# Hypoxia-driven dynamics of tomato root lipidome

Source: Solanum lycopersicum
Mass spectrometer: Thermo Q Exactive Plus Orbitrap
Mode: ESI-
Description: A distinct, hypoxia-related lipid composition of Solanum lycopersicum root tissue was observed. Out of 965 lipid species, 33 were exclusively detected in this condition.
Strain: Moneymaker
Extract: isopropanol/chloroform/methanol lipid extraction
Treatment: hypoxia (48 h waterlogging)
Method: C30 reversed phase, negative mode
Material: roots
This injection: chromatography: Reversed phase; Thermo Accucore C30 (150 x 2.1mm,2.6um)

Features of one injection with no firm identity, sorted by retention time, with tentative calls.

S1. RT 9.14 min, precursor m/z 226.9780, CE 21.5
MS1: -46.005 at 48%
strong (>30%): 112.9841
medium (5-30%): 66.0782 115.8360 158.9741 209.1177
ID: Likely inorganic or metal-containing ion. A better scan would help confirm this. Estimated probability 0.78.

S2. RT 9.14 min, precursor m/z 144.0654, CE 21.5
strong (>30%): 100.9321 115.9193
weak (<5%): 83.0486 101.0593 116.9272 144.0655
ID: Likely inorganic or metal-containing ion. Estimated probability 0.80.

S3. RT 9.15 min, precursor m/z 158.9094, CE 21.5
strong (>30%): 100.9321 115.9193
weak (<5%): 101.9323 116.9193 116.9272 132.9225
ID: Likely inorganic or metal-containing ion. Estimated probability 0.80. The spectrum may be mixed.

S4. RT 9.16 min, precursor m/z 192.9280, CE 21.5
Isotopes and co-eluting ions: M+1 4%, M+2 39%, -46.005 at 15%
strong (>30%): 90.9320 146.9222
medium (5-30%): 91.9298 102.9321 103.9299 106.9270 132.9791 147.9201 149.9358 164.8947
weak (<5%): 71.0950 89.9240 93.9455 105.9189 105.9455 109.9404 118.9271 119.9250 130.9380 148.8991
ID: Likely inorganic or metal-containing ion. Estimated probability 0.80.

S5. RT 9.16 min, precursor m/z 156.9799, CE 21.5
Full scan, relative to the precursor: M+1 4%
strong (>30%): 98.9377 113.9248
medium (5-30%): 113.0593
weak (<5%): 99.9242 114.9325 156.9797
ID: Likely inorganic or metal-containing ion. Estimated probability 0.80.

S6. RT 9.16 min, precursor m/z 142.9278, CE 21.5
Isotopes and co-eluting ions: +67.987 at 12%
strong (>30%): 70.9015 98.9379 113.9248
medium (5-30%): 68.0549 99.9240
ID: Likely inorganic or metal-containing ion. Estimated probability 0.65.

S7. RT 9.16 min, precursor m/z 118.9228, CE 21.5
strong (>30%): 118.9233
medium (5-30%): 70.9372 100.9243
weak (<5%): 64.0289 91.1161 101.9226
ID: Likely inorganic or metal-containing ion. Estimated probability 0.80. The spectrum may be mixed.

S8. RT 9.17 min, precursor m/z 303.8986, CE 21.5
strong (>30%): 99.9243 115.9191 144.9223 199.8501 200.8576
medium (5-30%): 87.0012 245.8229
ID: Likely inorganic or metal-containing ion. Estimated probability 0.80.

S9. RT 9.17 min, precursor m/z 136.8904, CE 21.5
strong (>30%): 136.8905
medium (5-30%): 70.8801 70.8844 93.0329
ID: Likely inorganic or metal-containing ion. A better scan would help confirm this. Estimated probability 0.78. The spectrum may be mixed.

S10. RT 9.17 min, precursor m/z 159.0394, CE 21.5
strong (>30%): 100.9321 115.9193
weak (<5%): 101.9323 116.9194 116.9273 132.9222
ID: Likely inorganic or metal-containing ion. Estimated probability 0.80. The spectrum may be mixed.

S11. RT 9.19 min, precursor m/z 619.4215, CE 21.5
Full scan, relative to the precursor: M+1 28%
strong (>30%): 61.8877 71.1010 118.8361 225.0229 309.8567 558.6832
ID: Best ion formula, uncertain: C36H59O8-. A better scan would help confirm this. Much of the strong signal is not assigned to this ion.

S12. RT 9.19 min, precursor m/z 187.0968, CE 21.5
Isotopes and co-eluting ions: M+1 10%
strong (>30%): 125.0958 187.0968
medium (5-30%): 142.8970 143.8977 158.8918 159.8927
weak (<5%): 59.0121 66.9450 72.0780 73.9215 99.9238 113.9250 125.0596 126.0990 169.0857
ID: Likely inorganic or metal-containing ion. A better scan would help confirm this. Estimated probability 0.78.

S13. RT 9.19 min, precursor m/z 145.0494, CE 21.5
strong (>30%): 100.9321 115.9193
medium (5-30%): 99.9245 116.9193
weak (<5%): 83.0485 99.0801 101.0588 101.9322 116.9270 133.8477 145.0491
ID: Likely inorganic or metal-containing ion. Estimated probability 0.80. The spectrum may be mixed.

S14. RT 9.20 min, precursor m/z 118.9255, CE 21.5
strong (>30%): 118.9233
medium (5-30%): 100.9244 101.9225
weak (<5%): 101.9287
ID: Likely inorganic or metal-containing ion. Estimated probability 0.80. The spectrum may be mixed.

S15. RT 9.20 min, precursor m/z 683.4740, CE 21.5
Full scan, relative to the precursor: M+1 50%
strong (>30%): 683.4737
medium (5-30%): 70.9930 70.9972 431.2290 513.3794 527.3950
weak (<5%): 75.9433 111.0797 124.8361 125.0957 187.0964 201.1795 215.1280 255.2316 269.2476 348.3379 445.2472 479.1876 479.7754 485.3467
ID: Best ion formula, uncertain: C38H67O10-. A better scan would help confirm this.
